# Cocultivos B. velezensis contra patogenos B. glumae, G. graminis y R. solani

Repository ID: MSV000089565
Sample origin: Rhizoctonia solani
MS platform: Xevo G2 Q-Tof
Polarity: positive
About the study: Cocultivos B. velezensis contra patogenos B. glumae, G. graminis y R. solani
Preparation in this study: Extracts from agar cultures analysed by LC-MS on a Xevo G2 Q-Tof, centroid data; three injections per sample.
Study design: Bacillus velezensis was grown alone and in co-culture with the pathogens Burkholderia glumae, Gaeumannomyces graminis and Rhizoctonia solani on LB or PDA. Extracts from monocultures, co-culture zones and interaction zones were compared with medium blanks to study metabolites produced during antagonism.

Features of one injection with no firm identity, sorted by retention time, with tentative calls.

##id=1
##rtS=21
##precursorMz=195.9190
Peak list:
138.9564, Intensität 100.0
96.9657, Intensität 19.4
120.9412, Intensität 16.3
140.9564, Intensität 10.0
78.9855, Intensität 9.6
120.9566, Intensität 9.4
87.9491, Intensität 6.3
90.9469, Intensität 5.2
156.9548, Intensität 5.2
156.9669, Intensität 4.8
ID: Likely inorganic or metal-containing ion. Estimated probability 0.80.

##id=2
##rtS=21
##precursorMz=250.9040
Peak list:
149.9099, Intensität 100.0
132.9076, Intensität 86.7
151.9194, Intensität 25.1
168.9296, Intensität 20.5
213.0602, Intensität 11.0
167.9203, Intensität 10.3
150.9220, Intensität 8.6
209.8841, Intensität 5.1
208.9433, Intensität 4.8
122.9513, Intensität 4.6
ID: Likely inorganic or metal-containing ion. Estimated probability 0.80.

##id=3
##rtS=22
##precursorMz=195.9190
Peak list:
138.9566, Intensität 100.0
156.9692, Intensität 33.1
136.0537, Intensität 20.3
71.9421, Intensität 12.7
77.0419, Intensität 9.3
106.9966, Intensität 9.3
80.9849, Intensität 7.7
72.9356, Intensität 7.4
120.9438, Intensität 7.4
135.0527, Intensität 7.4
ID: Likely inorganic or metal-containing ion. Estimated probability 0.65.

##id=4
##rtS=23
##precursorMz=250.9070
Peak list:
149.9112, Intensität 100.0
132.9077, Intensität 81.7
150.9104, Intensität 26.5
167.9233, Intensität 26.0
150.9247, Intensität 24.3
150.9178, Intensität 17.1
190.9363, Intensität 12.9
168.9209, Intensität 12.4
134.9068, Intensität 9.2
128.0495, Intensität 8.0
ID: Likely inorganic or metal-containing ion. Estimated probability 0.80.

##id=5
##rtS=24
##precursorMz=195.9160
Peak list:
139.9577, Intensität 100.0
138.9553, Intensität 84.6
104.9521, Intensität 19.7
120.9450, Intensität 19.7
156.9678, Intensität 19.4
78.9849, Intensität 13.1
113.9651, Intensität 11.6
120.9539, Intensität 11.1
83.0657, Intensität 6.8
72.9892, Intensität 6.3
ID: Likely inorganic or metal-containing ion. Estimated probability 0.80.

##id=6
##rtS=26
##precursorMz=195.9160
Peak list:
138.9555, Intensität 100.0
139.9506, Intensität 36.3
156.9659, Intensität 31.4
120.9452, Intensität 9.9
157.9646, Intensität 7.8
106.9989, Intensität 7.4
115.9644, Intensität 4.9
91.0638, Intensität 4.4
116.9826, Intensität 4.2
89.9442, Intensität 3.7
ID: Likely inorganic or metal-containing ion. Estimated probability 0.80.

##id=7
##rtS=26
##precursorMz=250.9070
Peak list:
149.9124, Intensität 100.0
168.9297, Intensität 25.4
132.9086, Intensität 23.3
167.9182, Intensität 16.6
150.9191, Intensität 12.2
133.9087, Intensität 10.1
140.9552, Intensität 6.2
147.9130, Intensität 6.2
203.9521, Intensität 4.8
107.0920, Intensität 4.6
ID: Likely inorganic or metal-containing ion. Estimated probability 0.80.

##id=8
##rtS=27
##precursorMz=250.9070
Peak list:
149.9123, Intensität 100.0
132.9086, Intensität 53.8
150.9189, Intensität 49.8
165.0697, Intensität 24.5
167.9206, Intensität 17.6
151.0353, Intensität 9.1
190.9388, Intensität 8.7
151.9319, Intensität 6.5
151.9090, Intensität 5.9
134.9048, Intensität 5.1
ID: Likely inorganic or metal-containing ion. Estimated probability 0.80.

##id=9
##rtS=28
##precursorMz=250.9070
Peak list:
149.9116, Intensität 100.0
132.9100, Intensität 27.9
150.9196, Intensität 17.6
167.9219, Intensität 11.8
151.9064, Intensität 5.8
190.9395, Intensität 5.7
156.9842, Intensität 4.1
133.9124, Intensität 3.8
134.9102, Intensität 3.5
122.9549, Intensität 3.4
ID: Likely inorganic or metal-containing ion. Estimated probability 0.80.

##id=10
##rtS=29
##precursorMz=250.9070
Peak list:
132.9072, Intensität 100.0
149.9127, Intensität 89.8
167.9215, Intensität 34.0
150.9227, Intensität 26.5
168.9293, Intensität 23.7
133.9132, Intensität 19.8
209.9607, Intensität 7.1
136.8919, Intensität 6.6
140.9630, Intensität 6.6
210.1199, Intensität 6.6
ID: Likely inorganic or metal-containing ion. Estimated probability 0.80.

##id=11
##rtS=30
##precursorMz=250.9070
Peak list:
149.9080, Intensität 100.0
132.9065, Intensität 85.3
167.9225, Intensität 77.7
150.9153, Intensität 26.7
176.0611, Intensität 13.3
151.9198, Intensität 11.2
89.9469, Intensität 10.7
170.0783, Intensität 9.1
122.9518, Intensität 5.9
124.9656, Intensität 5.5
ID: Likely inorganic or metal-containing ion. Estimated probability 0.80.

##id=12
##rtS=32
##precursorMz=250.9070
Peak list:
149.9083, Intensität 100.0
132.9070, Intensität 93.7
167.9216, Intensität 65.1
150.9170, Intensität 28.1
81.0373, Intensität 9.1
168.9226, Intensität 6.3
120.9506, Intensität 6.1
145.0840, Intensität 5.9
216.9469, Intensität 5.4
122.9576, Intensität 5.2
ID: Likely inorganic or metal-containing ion. Estimated probability 0.80.

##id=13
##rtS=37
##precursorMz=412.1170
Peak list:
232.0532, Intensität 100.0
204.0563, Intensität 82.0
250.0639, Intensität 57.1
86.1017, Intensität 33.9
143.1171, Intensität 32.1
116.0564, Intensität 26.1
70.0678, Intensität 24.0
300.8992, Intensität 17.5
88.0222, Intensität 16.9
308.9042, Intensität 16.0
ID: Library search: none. Formula: undetermined. Mass differences fit C6H10O5 to 250.0639, C6H12O6 to 232.0532.

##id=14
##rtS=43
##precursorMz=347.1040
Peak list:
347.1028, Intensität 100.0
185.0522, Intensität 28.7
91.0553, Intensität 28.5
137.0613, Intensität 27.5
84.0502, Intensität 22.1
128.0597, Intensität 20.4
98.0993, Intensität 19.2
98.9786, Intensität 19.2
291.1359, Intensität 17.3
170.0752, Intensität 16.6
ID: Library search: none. Formula: undetermined. By mass alone: 137.0613 C8H9O2+, 91.0553 C7H7+. Possible markers: 91.0553 (benzyl or tropylium).

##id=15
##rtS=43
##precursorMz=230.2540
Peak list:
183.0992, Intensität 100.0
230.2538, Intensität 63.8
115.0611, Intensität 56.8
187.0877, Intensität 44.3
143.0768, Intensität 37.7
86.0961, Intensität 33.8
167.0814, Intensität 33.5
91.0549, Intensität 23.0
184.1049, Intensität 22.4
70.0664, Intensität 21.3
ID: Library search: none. Formula: undetermined.

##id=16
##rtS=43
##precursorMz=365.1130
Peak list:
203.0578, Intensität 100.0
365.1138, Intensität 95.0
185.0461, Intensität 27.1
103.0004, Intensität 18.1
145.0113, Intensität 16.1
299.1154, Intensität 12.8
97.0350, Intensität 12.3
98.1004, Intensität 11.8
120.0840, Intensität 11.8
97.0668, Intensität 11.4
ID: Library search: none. Candidate ion formulas, none certain: C16H21N4O2S2+ 0.10. Mass differences fit C6H10O5 to 203.0578.

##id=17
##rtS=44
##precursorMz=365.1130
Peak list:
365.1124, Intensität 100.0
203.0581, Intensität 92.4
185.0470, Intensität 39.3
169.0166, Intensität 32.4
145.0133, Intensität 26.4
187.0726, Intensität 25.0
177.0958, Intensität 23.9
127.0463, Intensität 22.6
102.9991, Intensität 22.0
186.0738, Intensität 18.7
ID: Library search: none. Formula: undetermined. Mass differences fit C6H10O5 to 203.0581, C6H12O6 to 185.0470.

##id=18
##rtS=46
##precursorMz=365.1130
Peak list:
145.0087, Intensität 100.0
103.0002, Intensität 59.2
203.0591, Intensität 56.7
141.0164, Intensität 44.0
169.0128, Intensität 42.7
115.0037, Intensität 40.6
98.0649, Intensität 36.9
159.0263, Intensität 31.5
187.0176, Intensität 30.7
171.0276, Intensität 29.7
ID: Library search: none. Formula: undetermined. Mass differences fit C6H10O5 to 203.0591. By mass alone: 115.0037 C4H3O4+.

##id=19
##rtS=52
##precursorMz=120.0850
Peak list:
77.0427, Intensität 100.0 <C3H9S+ loss of C2H5N>
78.0373, Intensität 61.4 <C2H8NS+ loss of C3H6>
80.0537, Intensität 57.9
91.0584, Intensität 48.3 <C4H11S+ loss of CH3N>
103.0591, Intensität 27.4 <C5H11S+ loss of NH3>
118.0675, Intensität 14.4
93.0765, Intensität 7.4
104.0603, Intensität 6.7
102.0508, Intensität 5.5
120.0854, Intensität 3.9 <C5H14NS+ precursor>
ID: Ion formula C5H14NS+; adduct and structure open. A better scan would help confirm this. Estimated probability 0.93.

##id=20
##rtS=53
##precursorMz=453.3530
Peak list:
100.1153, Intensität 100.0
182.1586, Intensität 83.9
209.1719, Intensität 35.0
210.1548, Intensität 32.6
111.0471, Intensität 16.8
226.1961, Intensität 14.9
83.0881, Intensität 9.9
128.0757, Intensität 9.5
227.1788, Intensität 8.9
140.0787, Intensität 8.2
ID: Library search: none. Formula: undetermined.

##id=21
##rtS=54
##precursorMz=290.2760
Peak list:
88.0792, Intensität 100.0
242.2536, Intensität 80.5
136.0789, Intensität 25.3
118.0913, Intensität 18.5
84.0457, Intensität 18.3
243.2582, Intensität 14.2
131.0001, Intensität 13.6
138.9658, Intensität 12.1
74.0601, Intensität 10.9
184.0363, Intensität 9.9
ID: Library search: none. Formula: undetermined. By mass alone: 84.0457 C4H6NO+, 74.0601 C3H8NO+. Possible markers: 84.0457 (glutamate or glutamine fragment).

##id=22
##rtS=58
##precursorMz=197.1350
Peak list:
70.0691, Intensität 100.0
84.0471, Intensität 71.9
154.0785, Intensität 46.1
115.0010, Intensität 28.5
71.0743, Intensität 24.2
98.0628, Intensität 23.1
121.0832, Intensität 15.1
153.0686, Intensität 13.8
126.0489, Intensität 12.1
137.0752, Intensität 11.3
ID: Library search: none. Formula: undetermined.

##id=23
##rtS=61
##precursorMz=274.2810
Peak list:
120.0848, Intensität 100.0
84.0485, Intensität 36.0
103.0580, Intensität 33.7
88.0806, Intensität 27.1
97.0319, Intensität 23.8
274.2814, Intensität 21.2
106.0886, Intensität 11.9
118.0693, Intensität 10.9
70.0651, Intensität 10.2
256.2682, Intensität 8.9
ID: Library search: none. Formula: undetermined. By mass alone: 70.0651 C4H8N+.

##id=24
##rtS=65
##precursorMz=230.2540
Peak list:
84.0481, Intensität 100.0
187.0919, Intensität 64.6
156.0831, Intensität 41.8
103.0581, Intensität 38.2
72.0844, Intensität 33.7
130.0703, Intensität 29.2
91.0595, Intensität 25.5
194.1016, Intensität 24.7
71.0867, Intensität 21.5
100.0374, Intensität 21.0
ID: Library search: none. Formula: undetermined.

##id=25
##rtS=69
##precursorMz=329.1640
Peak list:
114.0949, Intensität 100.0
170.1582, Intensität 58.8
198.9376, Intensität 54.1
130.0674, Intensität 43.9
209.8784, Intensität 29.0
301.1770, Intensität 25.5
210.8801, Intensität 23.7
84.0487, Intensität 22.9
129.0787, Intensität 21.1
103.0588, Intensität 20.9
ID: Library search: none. Formula: undetermined.

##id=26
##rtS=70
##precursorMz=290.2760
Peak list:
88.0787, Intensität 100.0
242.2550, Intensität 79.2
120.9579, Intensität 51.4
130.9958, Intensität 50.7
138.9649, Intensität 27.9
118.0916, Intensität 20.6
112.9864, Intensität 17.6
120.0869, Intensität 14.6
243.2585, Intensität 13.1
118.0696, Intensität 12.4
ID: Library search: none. Formula: undetermined.

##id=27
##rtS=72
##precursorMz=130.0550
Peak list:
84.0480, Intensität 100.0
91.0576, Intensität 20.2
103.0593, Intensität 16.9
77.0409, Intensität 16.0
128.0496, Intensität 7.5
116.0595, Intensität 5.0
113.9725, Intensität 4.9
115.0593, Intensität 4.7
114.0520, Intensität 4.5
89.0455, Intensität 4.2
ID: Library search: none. Formula: undetermined. Mass differences fit CH2O2 to 84.0480.

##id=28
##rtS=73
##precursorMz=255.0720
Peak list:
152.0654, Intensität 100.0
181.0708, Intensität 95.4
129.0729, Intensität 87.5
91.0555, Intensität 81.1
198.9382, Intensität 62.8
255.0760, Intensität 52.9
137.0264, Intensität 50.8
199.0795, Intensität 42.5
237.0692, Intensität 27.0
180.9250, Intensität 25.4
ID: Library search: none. Formula: undetermined. Mass differences fit C2H2O3 to 181.0708.

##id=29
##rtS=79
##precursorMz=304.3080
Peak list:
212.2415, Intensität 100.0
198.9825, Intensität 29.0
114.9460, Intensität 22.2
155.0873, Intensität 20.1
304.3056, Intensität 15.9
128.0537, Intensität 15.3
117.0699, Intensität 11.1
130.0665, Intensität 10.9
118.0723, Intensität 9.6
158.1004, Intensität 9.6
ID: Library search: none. Formula: undetermined.

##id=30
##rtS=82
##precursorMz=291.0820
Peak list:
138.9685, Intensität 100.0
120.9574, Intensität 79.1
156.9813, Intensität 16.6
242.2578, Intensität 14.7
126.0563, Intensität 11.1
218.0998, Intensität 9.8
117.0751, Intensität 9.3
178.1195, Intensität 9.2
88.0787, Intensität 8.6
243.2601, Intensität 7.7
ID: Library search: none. Formula: undetermined. By mass alone: 126.0563 C6H8NO2+.
